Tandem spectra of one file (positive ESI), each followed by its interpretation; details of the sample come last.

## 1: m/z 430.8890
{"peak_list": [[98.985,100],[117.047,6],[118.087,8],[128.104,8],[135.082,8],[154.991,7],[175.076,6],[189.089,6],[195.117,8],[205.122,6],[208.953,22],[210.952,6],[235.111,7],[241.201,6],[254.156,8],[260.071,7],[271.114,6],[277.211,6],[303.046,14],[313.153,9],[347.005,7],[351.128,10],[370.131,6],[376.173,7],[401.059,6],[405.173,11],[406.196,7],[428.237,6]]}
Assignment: Fragments with one fitting formula: 135.082 C9H11O+, 118.087 C5H12NO2+. RT = 351 s

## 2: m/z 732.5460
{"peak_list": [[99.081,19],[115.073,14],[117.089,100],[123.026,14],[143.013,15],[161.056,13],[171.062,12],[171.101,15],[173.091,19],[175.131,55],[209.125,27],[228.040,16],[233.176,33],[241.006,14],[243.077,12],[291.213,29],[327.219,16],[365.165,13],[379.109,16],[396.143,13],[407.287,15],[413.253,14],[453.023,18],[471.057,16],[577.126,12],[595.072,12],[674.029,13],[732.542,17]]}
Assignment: Best ion formula, uncertain: C36H78NO13+. This ion alone may not settle the call. Some main peaks are unassigned, so the spectrum may be mixed. RT = 347 s

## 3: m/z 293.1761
{"peak_list": [[95.084,4],[121.104,9],[133.099,8],[147.080,5,"C10H11O+"],[150.976,4],[153.130,4],[159.120,3],[160.096,4],[161.135,9],[163.112,6,"C11H15O+"],[164.125,4],[169.072,4],[173.096,5,"C12H13O+"],[175.077,5,"C11H11O2+"],[175.126,4],[179.105,4],[187.137,4],[189.099,4],[191.107,5,"C12H15O2+"],[203.142,26,"C14H19O+ (C3H6O3 lost)"],[209.097,4,"C15H13O+ (C2H12O3 lost)"],[219.173,100,"C15H23O+ (C2H2O3 lost)"],[220.180,15],[228.893,4],[237.114,6,"C13H17O4+ (C4H8 lost)"],[249.190,7],[265.181,5,"C16H25O3+ (CO lost)"],[275.179,4]]}
Assignment: Best ion formula, uncertain: C17H25O4+. (p = 0.54). RT = 351 s

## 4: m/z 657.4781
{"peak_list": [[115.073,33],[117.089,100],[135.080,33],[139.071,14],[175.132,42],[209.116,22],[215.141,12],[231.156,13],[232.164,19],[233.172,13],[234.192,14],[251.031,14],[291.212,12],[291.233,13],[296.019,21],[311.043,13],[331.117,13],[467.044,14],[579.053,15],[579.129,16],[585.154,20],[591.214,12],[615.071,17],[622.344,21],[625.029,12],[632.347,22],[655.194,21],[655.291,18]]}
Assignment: Best ion formula, uncertain: C33H69O12+. The call may need more than this one scan. Some main peaks are unassigned, so the spectrum may be mixed. RT = 332 s

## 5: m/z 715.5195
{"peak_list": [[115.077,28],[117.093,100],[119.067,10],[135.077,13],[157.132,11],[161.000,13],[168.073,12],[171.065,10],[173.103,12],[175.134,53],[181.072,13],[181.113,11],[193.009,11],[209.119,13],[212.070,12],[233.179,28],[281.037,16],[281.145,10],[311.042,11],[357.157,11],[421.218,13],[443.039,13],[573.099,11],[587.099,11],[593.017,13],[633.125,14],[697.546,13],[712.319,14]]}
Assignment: Best ion formula, uncertain: C36H75O13+. Some main peaks are unassigned, so the spectrum may be mixed. RT = 348 s

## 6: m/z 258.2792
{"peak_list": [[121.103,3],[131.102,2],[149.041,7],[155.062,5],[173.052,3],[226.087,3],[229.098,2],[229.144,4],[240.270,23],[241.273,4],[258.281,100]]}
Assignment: Ion formula C16H36NO+; adduct and structure open. RT = 333 s

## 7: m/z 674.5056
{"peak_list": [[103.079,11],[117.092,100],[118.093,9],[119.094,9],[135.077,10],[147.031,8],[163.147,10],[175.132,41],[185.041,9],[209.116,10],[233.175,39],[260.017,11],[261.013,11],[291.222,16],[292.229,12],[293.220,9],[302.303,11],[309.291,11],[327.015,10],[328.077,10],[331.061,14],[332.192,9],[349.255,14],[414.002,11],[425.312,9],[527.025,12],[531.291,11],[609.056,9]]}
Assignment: Fragments with one fitting formula: 117.092 C6H13O2+. RT = 331 s

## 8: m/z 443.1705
{"peak_list": [[107.056,4],[127.012,4],[129.071,7,"C10H9+"],[131.034,76,"C5H7O4+"],[133.064,5,"C9H9O+"],[135.081,24,"C9H11O+"],[145.067,6],[145.159,4],[152.057,6],[170.073,4],[173.097,100,"C12H13O+"],[174.100,14],[183.141,4],[207.080,4],[211.096,4,"C11H15O4+"],[219.099,16],[228.186,4],[256.268,4],[265.115,4],[278.166,5],[280.081,4],[305.026,4],[305.161,4],[321.005,4],[325.123,4,"C23H17O2+"],[387.093,5],[411.021,4],[411.194,4]]}
Assignment: Best ion formula, uncertain: C24H27O8+. (p = 0.54). RT = 324 s

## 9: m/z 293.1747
{"peak_list": [[109.066,6,"C7H9O+"],[123.049,5],[133.096,5],[135.045,5,"C8H7O2+"],[135.078,8],[135.112,5],[140.177,5],[147.121,5],[148.115,8],[154.001,5],[159.082,5,"C11H11O+"],[163.043,8],[163.113,15,"C11H15O+"],[173.095,7,"C12H13O+"],[173.137,5],[175.065,5],[175.114,5],[177.091,9,"C11H13O2+"],[177.126,10,"C12H17O+"],[191.103,9],[203.142,68,"C14H19O+ (C3H6O3 lost)"],[212.102,5],[219.136,7],[219.176,100,"C15H23O+ (C2H2O3 lost)"],[220.174,17],[237.113,6,"C13H17O4+ (C4H8 lost)"],[265.172,7],[293.177,7,"C17H25O4+ precursor"]]}
Assignment: Ion C17H25O4+, likely [M+H]+ of C17H24O4; structure open. (p = 0.77). RT = 350 s

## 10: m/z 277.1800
{"peak_list": [[103.051,5],[119.054,5],[131.052,7],[143.084,6],[147.044,100,"C9H7O2+"],[148.025,4],[148.047,10],[149.019,7],[149.044,6],[162.132,4],[163.147,5],[165.057,20],[166.058,7],[178.052,4],[178.116,5],[185.095,5],[186.026,5],[187.070,4],[196.064,16],[201.039,7],[203.105,28,"C13H15O2+ (C4H10O lost)"],[218.160,4],[232.086,7],[235.169,26,"C15H23O2+ (C2H2O lost)"],[236.078,4],[251.141,5],[259.174,5],[260.072,7]]}
Assignment: Ion C17H25O3+, likely [M+H]+ of C17H24O3; structure open. Likely class: Cinnamic acids and derivatives. (p = 0.86). RT = 344 s

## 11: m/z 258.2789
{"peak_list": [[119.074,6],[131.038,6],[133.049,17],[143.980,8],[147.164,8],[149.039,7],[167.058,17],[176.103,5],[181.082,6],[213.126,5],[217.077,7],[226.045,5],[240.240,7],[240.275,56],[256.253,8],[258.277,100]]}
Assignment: Ion formula C16H36NO+; adduct and structure open. This scan alone may not settle the call. RT = 335 s

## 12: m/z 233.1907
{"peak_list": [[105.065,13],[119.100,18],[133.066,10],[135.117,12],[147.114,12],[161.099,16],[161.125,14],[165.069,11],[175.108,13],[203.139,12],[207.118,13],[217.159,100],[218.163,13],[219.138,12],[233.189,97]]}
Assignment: Best ion formula, uncertain: C16H25O+. The call may need more than this one scan. RT = 338 s

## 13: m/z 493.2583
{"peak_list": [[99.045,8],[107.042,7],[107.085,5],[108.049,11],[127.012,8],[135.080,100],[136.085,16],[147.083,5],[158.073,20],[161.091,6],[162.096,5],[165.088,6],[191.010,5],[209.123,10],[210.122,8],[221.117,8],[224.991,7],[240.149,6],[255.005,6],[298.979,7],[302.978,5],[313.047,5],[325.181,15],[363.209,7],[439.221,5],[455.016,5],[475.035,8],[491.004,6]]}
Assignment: Fragments with one fitting formula: 161.091 C6H13N2O3+, 99.045 C5H7O2+. RT = 328 s

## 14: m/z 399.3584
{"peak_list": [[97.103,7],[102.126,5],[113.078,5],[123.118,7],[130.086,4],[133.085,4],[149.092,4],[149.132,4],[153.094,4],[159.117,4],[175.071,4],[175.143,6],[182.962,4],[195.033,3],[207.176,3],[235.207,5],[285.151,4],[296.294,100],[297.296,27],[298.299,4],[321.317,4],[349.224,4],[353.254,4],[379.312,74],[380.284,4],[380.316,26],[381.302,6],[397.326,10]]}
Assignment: Likely pendecamaine, CCCCCCCCCCCCCCCC(=O)NCCC[N+](C)(C)CC(=O)[O-] or a close isomer (C23H46N2O3, [M+H]+). Some main peaks are unassigned, so the spectrum may be mixed. RT = 360 s

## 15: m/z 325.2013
{"peak_list": [[107.049,6,"C7H7O+"],[111.045,17,"C6H7O2+"],[115.035,5],[135.120,6],[137.009,17],[147.117,8,"C11H15+"],[149.095,6],[152.999,5],[153.053,4],[153.095,6],[159.114,5],[163.112,12,"C11H15O+"],[172.012,9],[177.135,6],[181.094,6],[191.109,15],[199.038,19],[200.216,5],[209.117,100,"C12H17O3+"],[210.121,5],[210.143,4],[219.108,4],[221.122,6],[223.127,6],[237.110,16,"C13H17O4+ (C5H12O lost)"],[238.112,6],[251.127,5,"C14H19O4+ (C4H10O lost)"],[308.200,4]]}
Assignment: Best ion formula, uncertain: C18H29O5+. (p = 0.70). RT = 349 s

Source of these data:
Acquired on: maXis
This injection: method: C18 reversed phase, ESI positive, maXis Q-TOF; run type: blank
Study: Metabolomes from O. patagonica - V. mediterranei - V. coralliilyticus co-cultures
